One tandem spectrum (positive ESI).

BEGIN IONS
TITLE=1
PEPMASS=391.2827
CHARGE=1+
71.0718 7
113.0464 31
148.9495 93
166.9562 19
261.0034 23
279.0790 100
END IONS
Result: Ion formula probably C24H39O4+. This scan alone may not settle the call. Much of the strong signal is not assigned to this ion. RT 5141 s.

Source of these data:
Sample origin: Mus musculus
Acquired on: LTQ Orbitrap Velos
Preparation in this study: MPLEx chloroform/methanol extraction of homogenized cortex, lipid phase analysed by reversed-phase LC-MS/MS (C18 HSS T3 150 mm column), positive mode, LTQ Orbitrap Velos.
Strain: C57BL/6J
Extract: MPLEx chloroform/methanol, lipid phase
Treatment: mock (PBS)
Time: 6 days
Material: brain cortex
Method: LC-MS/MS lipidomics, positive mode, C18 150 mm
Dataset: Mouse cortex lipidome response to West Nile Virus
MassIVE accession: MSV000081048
